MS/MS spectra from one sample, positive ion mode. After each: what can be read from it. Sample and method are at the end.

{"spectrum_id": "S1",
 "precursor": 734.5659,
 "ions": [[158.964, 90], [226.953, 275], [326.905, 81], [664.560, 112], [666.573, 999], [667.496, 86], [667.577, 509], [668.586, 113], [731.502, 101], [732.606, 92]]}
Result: Tentative composition C40H81NO8P+. RT 606 s.

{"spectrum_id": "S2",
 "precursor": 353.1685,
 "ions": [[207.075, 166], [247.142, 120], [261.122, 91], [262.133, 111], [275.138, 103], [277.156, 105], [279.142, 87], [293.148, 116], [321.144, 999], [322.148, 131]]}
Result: Losses from the precursor: CH4O to 321.144, C2H4O2 to 293.148. RT 185 s.

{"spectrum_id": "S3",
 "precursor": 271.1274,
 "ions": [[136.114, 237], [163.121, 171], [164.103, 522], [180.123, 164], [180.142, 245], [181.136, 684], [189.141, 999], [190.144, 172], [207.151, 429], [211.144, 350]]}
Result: Ranked ion formulas (unconfirmed): C12H19N2O5+ (score 0.18, explains 60%). By mass alone: 136.114 C9H14N+. RT 56 s.

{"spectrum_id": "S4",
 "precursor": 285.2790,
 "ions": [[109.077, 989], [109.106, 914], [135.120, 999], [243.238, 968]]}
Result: Tentative composition C18H37O2+. RT 472 s.

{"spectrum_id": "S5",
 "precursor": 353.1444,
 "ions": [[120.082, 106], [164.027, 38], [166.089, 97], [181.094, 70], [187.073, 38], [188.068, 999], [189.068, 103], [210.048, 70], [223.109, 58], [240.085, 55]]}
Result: Tentative composition C18H22N2NaO4+. RT 29 s.
Peak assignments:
120.082 C8H10N+
181.094 C7H14N2NaO2+
188.068 C9H11NNaO2+

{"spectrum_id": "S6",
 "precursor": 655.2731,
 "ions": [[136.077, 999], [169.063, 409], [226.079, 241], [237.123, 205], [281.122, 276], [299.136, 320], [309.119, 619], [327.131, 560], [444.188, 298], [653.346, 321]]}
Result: Tentative composition C36H39N4O8+. RT 198 s.
Peak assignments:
136.077 C8H10NO+
237.123 C12H17N2O3+
299.136 C12H19N4O5+
309.119 C13H17N4O5+
327.131 C13H19N4O6+

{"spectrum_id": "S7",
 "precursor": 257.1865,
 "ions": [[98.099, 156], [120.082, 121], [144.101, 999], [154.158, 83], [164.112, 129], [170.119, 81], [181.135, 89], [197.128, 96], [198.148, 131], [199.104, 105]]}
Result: Ranked ion formulas (unconfirmed): C13H25N2O3+ (score 0.13, explains 48%). By mass alone: 154.158 C10H20N+. RT 156 s.

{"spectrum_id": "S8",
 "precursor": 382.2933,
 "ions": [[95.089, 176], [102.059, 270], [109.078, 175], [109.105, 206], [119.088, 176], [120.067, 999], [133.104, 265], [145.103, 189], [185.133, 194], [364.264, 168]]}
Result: Tentative composition C22H40NO4+. RT 389 s.
Peak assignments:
119.088 C9H11+
120.067 C4H10NO3+
133.104 C10H13+
145.103 C11H13+
185.133 C14H17+

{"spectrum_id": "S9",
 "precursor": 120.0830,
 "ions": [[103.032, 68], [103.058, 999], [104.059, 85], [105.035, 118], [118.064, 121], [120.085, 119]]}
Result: Ranked ion formulas (unconfirmed): C5H14NS+ (score 0.46, explains 45%). Losses from the precursor: NH3 to 103.058. RT 71 s.

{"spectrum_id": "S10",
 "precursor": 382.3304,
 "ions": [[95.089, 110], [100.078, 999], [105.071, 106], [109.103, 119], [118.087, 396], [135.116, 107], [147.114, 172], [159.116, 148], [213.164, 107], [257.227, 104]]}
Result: C23H44NO3+; most likely C23H43NO3 as [M+H]+. No structure assigned. Some main peaks are unassigned, so the spectrum may be mixed. RT 424 s.

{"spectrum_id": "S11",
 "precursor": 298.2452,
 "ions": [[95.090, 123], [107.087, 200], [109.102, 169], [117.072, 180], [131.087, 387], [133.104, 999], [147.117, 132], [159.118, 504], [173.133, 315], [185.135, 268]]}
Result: Not annotated. RT 392 s.

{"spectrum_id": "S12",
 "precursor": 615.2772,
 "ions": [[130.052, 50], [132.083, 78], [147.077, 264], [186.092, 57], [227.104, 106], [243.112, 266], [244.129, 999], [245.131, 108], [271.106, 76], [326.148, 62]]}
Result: Ranked ion formulas (unconfirmed): C28H43N2O13+ (score 0.14, explains 100%). RT 184 s.

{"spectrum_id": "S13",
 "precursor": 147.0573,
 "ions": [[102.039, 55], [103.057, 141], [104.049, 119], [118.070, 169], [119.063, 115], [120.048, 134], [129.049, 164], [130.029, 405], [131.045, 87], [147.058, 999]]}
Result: Losses from the precursor: H2O to 129.049, HCN to 120.048, CO to 119.063. RT 101 s.

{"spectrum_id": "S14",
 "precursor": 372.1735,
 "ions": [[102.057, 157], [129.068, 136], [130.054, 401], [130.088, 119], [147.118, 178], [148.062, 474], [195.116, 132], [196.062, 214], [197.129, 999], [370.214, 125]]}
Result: Tentative composition C16H26N3O7+. This scan alone may not settle the call. RT 133 s.
Peak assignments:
102.057 C4H8NO2+
129.068 C5H9N2O2+
130.088 C6H12NO2+
147.118 C11H15+
148.062 C5H10NO4+
195.116 C15H15+
196.062 C9H10NO4+
197.129 C10H17N2O2+

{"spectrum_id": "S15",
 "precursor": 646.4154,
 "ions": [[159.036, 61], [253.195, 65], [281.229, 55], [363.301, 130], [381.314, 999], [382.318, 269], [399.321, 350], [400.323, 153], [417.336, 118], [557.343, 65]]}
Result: Tentative composition C33H60NO11+. RT 283 s.

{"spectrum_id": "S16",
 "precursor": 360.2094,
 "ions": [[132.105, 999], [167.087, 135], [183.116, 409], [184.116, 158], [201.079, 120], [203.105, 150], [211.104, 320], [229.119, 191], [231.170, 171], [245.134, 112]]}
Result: Tentative composition C16H30N3O6+. This scan alone may not settle the call. RT 55 s.

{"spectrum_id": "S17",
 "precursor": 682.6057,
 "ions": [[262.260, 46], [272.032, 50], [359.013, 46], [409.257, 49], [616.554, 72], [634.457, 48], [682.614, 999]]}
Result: Tentative composition C45H80NO3+. This ion alone may not settle the call. RT 669 s.

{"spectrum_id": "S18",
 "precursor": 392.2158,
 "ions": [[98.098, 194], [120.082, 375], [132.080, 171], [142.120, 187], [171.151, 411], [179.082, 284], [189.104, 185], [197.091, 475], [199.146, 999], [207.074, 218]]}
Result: By mass alone: 98.098 C6H12N+. RT 193 s.

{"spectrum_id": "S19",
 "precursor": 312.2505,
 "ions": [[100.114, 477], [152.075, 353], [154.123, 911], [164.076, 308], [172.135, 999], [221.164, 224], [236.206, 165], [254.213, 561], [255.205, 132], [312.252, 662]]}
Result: Tentative composition C18H34NO3+. RT 254 s.
Peak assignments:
100.114 C6H14N+
154.123 C9H16NO+
172.135 C9H18NO2+
254.213 C15H28NO2+
312.252 C18H34NO3+ precursor

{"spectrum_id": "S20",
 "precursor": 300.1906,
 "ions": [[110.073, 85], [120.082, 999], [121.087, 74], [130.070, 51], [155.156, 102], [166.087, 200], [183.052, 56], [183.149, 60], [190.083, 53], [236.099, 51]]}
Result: Ranked ion formulas (unconfirmed): C14H26N3O4+ (score 0.21, explains 77%). By mass alone: 155.156 C9H19N2+. RT 91 s.

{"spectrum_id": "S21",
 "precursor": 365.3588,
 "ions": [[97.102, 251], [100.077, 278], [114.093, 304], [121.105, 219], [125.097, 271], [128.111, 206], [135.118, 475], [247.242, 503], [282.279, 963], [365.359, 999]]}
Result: By mass alone: 135.118 C10H15+, 97.102 C7H13+. RT 495 s.

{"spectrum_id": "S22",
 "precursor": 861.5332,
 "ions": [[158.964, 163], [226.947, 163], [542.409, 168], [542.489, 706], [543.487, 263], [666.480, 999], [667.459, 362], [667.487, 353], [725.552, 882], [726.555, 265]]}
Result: Tentative composition C50H79NaO8P+. This ion alone may not settle the call. RT 585 s.

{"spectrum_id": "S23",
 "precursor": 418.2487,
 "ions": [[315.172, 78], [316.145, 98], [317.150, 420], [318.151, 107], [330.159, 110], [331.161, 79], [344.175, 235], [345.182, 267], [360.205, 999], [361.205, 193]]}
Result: Ranked ion formulas (unconfirmed): C26H32N3O2+ (score 0.45, explains 85%). RT 287 s.

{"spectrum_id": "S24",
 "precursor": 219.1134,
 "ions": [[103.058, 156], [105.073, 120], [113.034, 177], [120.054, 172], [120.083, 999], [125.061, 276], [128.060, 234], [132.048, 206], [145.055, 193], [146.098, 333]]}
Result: Tentative composition C12H15N2O2+. RT 149 s.
Peak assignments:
113.034 C4H5N2O2+
120.083 C8H10N+
125.061 C7H9O2+
146.098 C10H12N+

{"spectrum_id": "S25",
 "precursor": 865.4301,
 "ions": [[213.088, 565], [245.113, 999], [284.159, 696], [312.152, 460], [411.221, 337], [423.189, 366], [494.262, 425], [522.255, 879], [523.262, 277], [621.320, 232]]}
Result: Tentative composition C40H57N12O10+. This ion alone may not settle the call. RT 205 s.

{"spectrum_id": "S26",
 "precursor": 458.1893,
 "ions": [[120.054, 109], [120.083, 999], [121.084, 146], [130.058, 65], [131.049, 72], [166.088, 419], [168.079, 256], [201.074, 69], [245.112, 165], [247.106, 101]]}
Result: Unknown. RT 75 s.

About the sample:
Source given for the study: animalia
Instrument: maXis
Preparation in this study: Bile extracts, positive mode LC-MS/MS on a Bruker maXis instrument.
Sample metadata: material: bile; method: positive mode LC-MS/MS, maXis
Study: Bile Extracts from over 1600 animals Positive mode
